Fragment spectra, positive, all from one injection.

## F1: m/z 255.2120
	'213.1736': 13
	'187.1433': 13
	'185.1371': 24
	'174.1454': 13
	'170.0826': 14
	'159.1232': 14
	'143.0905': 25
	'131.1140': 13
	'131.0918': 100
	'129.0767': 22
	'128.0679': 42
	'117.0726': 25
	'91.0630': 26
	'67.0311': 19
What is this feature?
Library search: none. No formula scored well. Observed at 7.7 min.

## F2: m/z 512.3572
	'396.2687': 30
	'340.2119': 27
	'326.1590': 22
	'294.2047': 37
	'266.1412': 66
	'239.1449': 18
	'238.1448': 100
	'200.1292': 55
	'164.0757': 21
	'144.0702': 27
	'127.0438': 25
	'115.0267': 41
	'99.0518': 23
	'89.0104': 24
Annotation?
Tentative composition C28H50NO7+. Observed at 8.6 min.

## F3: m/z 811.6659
	'811.6615': 5 [precursor]
	'808.4815': 5
	'629.4633': 5 [C34H66N2O6P+]
	'627.4496': 6 [C34H64N2O6P+]
	'265.2468': 5
	'233.1681': 5
	'207.9996': 10 [C5H7NO6P+]
	'185.0803': 17
	'184.1235': 6
	'184.0768': 100 [C12H10NO+]
	'184.0389': 6 [C11H6NO2+]
	'183.0596': 5
	'146.8957': 5
	'125.0067': 7
Annotation?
Likely the lipid SM 42:3;O2 (C47H91N2O6P, [M+H]+). Observed at 9.3 min.

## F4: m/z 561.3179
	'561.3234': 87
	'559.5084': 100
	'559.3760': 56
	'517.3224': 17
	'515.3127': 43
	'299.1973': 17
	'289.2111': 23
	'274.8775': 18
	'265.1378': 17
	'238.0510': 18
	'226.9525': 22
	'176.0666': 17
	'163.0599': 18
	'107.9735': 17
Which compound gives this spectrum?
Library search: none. No formula scored well. Neutral losses: CH2O2 to 515.3127. Observed at 12.2 min.

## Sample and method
Organism or sample type: Mus musculus
Mass spectrometer: maXis
Study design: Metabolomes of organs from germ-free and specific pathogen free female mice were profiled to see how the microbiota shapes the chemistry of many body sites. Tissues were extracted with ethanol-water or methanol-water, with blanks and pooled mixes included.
Extract: ethanol-water (9:1)
Health: healthy
Genotype: specific pathogen free
Method: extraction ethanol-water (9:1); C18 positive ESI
Sex: female
Dataset: 3D Germ Free and Specific Pathogen Free Mice
Tags: mouse
